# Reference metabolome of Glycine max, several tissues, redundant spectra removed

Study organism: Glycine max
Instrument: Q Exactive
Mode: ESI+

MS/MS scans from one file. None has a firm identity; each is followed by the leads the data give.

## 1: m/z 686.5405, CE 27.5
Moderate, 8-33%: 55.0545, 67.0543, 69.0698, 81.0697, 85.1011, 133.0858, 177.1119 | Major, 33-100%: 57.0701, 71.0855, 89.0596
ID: Tentatively CCCCCCCCCCCCCCCOCCOCCOCCOCCOCCOCCOCCOCCOCCOCCO or a related isomer (C35H72O11, [M+NH4]+). (p = 0.51).
Candidates for C35H72O11 [M+NH4]+, with the chance of each: 0.32 CCCCCCCCCCCCCCCOCCOCCOCCOCCOCCOCCOCCOCCOCCOCCO; 0.68 other
Annotated peaks: 55.0545 = C4H7+; 57.0701 = C4H9+; 67.0543 = C5H7+; 69.0698 = C5H9+; 71.0855 = C5H11+; 81.0697 = C6H9+; 85.1011 = C6H13+; 89.0596 = C4H9O2+; 133.0858 = C6H13O3+; 177.1119 = C8H17O4+

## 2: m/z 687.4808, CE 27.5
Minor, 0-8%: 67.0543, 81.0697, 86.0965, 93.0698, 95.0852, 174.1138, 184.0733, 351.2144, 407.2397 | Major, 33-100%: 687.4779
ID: Small ions: 95.0852 C7H11+, 93.0698 C7H9+, 86.0965 C5H12N+, 81.0697 C6H9+, 67.0543 C5H7+.

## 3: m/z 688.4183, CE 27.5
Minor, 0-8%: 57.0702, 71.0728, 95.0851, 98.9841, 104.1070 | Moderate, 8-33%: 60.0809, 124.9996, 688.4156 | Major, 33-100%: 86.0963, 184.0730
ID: Ion formula probably C33H64NNaO10P+. (p = 0.65).
Annotated peaks: 60.0809 = C3H10N+; 86.0963 = C5H12N+; 104.1070 = C5H14NO+; 688.4156 = precursor

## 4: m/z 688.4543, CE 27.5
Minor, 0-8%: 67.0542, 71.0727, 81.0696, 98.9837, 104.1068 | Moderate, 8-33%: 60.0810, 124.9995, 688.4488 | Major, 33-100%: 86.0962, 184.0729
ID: Ion formula probably C36H67NO9P+. (p = 0.88).
Annotated peaks: 60.0810 = C3H10N+; 81.0696 = C6H9+; 86.0962 = C5H12N+; 98.9837 = H4O4P+; 124.9995 = C2H6O4P+; 184.0729 = C5H15NO4P+; 688.4488 = precursor

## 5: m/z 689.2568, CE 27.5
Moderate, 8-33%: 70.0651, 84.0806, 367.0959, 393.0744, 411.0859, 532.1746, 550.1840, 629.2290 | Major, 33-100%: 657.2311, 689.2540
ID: Mass differences fit CH4O to 657.2311. Small ions: 84.0806 C5H10N+, 70.0651 C4H8N+.

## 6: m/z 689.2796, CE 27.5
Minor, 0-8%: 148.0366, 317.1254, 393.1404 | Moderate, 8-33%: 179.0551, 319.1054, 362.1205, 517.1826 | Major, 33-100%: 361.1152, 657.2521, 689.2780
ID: Ion formula probably C34H42N4NaO10+. (p = 0.59).
Candidates for C34H42N4O10 [M+Na]+, with the chance of each: 0.14 COC(=O)C1C(=O)c2c([nH]c(CC3NC(=O)C(C)=C3CCO)c2C)C1c1[nH]c(CC2NC(=O)C(C(O)CO)=C2C)c(C)c1CCC(=O)O (in silico); 0.86 other
Annotated peaks: 148.0366 = C6H7NNaO2+; 179.0551 = C6H11O6+; 317.1254 = C18H18N2NaO2+; 319.1054 = C17H16N2NaO3+; 657.2521 = C33H38N4NaO9+ loss of CH4O; 689.2780 = precursor

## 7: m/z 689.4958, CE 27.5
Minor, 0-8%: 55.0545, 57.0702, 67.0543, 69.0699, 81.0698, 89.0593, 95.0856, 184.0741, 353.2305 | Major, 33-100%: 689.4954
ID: Ion formula probably C39H70NaO8+. (p = 0.61).
Annotated peaks: 55.0545 = C4H7+; 57.0702 = C4H9+; 67.0543 = C5H7+; 69.0699 = C5H9+; 81.0698 = C6H9+; 95.0856 = C7H11+; 689.4954 = precursor

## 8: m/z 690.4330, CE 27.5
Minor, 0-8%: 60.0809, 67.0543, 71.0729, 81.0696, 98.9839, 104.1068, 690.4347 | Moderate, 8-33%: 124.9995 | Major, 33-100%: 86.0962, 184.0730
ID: Candidate ion formulas, none certain: C35H65NO10P+ 0.75. If C35H65NO10P+: fragments: 184.0730 C5H15NO4P+, 124.9995 C2H6O4P+, 104.1068 C5H14NO+, 98.9839 H4O4P+, 86.0962 C5H12N+, 60.0809 C3H10N+.

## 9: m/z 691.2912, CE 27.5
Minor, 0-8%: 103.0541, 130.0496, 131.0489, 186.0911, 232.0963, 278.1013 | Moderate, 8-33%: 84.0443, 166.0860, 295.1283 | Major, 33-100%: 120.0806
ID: Candidate ion formulas, none certain: C30H47N2O16+ 0.77. If C30H47N2O16+: fragments: 295.1283 C14H19N2O5+, 232.0963 C13H14NO3+, 186.0911 C12H12NO+, 166.0860 C9H12NO2+, 131.0489 C9H7O+, 130.0496 C5H8NO3+, 120.0806 C8H10N+, 103.0541 C8H7+, 84.0443 C4H6NO+.

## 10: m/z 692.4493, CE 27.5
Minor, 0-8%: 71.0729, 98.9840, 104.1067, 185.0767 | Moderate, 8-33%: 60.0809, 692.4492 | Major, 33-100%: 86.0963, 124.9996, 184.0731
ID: Ion formula probably C35H67NO10P+.
Annotated peaks: 60.0809 = C3H10N+; 86.0963 = C5H12N+; 124.9996 = C2H6O4P+; 184.0731 = C5H15NO4P+; 692.4492 = precursor

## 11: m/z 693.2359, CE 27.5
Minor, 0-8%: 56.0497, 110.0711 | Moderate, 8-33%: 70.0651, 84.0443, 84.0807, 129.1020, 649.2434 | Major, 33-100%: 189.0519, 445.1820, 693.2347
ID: Mass differences fit CO2 to 649.2434. Small ions: 129.1020 C6H13N2O+, 110.0711 C5H8N3+, 84.0807 C5H10N+, 84.0443 C4H6NO+, 70.0651 C4H8N+, 56.0497 C3H6N+.

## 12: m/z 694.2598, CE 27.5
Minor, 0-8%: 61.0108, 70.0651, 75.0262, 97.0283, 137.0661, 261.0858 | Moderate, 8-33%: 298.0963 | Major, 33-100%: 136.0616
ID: Small ions: 136.0616 C5H6N5+. Candidate ion formulas, none certain: C27H44N5O14S+ 0.30.

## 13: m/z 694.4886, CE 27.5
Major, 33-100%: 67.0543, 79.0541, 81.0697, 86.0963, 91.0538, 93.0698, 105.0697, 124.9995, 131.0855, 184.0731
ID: Small ions: 131.0855 C10H11+, 105.0697 C8H9+, 93.0698 C7H9+, 91.0538 C7H7+, 86.0963 C5H12N+, 81.0697 C6H9+, 79.0541 C6H7+, 67.0543 C5H7+.

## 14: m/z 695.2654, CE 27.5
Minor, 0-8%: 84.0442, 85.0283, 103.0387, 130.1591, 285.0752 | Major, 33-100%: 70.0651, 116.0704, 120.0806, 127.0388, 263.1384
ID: Small ions: 127.0388 C6H7O3+, 120.0806 C8H10N+, 116.0704 C5H10NO2+, 70.0651 C4H8N+.

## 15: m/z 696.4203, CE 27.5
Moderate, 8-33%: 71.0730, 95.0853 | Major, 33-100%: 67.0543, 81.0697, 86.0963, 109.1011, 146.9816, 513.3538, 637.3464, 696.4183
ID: Ion formula probably C35H64NNaO9P+.
Annotated peaks: 67.0543 = C5H7+; 81.0697 = C6H9+; 86.0963 = C5H12N+; 95.0853 = C7H11+; 109.1011 = C8H13+; 146.9816 = C2H5NaO4P+; 637.3464 = C32H55NaO9P+ loss of C3H9N; 696.4183 = precursor

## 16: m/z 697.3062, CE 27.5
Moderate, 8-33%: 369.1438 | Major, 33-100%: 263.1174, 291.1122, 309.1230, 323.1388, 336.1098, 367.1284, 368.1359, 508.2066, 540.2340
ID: Unassigned.

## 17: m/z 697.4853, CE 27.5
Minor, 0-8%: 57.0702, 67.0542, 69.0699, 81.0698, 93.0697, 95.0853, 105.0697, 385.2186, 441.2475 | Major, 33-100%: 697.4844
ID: Small ions: 105.0697 C8H9+, 95.0853 C7H11+, 93.0697 C7H9+, 81.0698 C6H9+, 69.0699 C5H9+, 67.0542 C5H7+, 57.0702 C4H9+.

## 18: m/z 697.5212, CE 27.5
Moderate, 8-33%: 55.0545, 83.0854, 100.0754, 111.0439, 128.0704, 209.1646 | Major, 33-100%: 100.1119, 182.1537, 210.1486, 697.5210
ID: Tentatively NCCCCCCNC(=O)CCCCC(=O)NCCCCCCNC(=O)CCCCC(=O)NCCCCCCNC(=O)CCCCC(=O)O (C36H68N6O7, [M+H]+). (p = 0.67).
Candidates for C36H68N6O7 [M+H]+, with the chance of each: 0.67 NCCCCCCNC(=O)CCCCC(=O)NCCCCCCNC(=O)CCCCC(=O)NCCCCCCNC(=O)CCCCC(=O)O; 0.33 other
Annotated peaks: 55.0545 = C4H7+; 83.0854 = C6H11+; 100.0754 = C5H10NO+; 100.1119 = C6H14N+; 111.0439 = C6H7O2+; 128.0704 = C6H10NO2+; 182.1537 = C11H20NO+; 209.1646 = C12H21N2O+; 210.1486 = C12H20NO2+; 697.5210 = precursor

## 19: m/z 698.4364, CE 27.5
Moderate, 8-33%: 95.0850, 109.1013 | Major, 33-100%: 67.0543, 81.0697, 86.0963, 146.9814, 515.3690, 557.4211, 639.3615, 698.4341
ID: Ion formula probably C35H66NNaO9P+.
Annotated peaks: 67.0543 = C5H7+; 81.0697 = C6H9+; 86.0963 = C5H12N+; 95.0850 = C7H11+; 109.1013 = C8H13+; 146.9814 = C2H5NaO4P+; 639.3615 = C32H57NaO9P+ loss of C3H9N; 698.4341 = precursor

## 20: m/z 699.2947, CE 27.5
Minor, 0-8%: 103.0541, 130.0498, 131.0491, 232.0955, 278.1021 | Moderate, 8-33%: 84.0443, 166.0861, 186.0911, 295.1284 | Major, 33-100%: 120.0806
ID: Small ions: 120.0806 C8H10N+, 103.0541 C8H7+, 84.0443 C4H6NO+.

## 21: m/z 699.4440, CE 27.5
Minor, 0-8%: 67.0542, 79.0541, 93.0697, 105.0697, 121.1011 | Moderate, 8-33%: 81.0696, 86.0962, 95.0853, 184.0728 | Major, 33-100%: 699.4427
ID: Small ions: 121.1011 C9H13+, 105.0697 C8H9+, 95.0853 C7H11+, 93.0697 C7H9+, 86.0962 C5H12N+, 81.0696 C6H9+, 79.0541 C6H7+, 67.0542 C5H7+.

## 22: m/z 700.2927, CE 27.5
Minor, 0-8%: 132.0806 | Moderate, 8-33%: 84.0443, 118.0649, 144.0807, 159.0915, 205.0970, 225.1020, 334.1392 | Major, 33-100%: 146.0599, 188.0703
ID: Small ions: 159.0915 C10H11N2+, 144.0807 C10H10N+, 132.0806 C9H10N+, 118.0649 C8H8N+, 84.0443 C4H6NO+. Candidate ion formulas, none certain: C41H39FN5O5+ 0.44.

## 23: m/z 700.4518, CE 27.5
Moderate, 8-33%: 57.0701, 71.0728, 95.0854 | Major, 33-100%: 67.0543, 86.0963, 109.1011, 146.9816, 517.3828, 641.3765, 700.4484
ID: Probably PC 27:1;O, C35H68NO9P, as [M+Na]+. (p = 0.74).
Annotated peaks: 57.0701 = C4H9+; 67.0543 = C5H7+; 86.0963 = C5H12N+; 95.0854 = C7H11+; 109.1011 = C8H13+; 146.9816 = C2H5NaO4P+; 641.3765 = C32H59NaO9P+ loss of C3H9N; 700.4484 = precursor

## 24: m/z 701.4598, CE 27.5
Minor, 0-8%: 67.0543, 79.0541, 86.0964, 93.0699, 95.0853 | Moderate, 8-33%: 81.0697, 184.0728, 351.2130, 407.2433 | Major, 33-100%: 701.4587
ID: Small ions: 95.0853 C7H11+, 93.0699 C7H9+, 86.0964 C5H12N+, 81.0697 C6H9+, 79.0541 C6H7+, 67.0543 C5H7+.

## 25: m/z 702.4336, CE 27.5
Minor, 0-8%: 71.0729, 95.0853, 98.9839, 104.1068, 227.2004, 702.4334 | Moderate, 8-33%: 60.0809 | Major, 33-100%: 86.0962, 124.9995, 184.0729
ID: Probably PC 28:4;O2, C36H64NO10P, as [M+H]+. (p = 0.81).
Annotated peaks: 60.0809 = C3H10N+; 86.0962 = C5H12N+; 98.9839 = H4O4P+; 104.1068 = C5H14NO+; 124.9995 = C2H6O4P+; 184.0729 = C5H15NO4P+; 702.4334 = precursor

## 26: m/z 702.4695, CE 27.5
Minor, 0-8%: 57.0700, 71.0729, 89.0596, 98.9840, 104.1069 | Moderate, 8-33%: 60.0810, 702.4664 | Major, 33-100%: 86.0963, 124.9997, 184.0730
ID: Ion formula probably C37H69NO9P+.
Annotated peaks: 60.0810 = C3H10N+; 86.0963 = C5H12N+; 124.9997 = C2H6O4P+; 184.0730 = C5H15NO4P+; 702.4664 = precursor

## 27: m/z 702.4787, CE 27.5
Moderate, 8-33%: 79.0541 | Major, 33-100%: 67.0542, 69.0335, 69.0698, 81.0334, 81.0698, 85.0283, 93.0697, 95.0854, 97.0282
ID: Candidate ion formulas, none certain: C37H68NO11+ 0.77. If C37H68NO11+: fragments: 97.0282 C5H5O2+, 95.0854 C7H11+, 93.0697 C7H9+, 85.0283 C4H5O2+, 81.0698 C6H9+, 81.0334 C5H5O+, 79.0541 C6H7+, 69.0698 C5H9+, 69.0335 C4H5O+, 67.0542 C5H7+.

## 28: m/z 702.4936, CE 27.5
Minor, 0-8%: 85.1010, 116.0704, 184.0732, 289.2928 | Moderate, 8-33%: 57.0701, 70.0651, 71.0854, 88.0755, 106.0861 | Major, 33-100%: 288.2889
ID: Candidate ion formulas, none certain: C41H68NO8+ 0.85. If right, neutral C41H67NO8, [M+H]+. If C41H68NO8+: main product ions: 288.2889 C17H38NO2+, 106.0861 C4H12NO2+, 88.0755 C4H10NO+, 85.1010 C6H13+, 71.0854 C5H11+, 70.0651 C4H8N+, 57.0701 C4H9+.

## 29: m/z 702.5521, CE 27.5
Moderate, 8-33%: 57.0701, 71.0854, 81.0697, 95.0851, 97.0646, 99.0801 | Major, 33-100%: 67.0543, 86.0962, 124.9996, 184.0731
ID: Small ions: 99.0801 C6H11O+, 97.0646 C6H9O+, 95.0851 C7H11+, 86.0962 C5H12N+, 81.0697 C6H9+, 71.0854 C5H11+, 67.0543 C5H7+, 57.0701 C4H9+.

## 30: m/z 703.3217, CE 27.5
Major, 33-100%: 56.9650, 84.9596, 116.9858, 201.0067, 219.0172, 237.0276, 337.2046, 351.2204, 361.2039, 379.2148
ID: Mass differences fit C12H20O10 to 379.2148.

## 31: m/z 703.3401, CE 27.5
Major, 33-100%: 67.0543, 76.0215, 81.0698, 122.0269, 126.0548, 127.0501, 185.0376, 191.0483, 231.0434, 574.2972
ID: Mass differences fit C5H7NO3 to 574.2972. Small ions: 127.0501 C5H7N2O2+, 126.0548 C6H8NO2+, 81.0698 C6H9+, 67.0543 C5H7+.

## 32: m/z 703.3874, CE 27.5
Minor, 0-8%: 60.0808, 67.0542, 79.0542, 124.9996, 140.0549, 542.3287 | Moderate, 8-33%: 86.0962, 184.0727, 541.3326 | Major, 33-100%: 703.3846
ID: Mass differences fit C6H10O5 to 541.3326. Small ions: 86.0962 C5H12N+, 79.0542 C6H7+, 67.0542 C5H7+, 60.0808 C3H10N+.

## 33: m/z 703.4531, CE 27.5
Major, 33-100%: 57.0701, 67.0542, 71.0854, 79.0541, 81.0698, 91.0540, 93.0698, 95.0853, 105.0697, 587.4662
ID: Small ions: 105.0697 C8H9+, 95.0853 C7H11+, 93.0698 C7H9+, 91.0540 C7H7+, 81.0698 C6H9+, 79.0541 C6H7+, 71.0854 C5H11+, 67.0542 C5H7+, 57.0701 C4H9+. Candidate ion formulas, none certain: C39H63N2O9+ 0.28.

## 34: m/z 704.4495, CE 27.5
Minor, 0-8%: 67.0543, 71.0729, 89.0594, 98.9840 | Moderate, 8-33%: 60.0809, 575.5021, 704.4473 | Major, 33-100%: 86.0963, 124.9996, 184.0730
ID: Tentatively the lipid PC 28:3;O2 (C36H66NO10P, [M+H]+). (p = 0.65).
Annotated peaks: 60.0809 = C3H10N+; 67.0543 = C5H7+; 86.0963 = C5H12N+; 98.9840 = H4O4P+; 124.9996 = C2H6O4P+; 184.0730 = C5H15NO4P+; 704.4473 = precursor
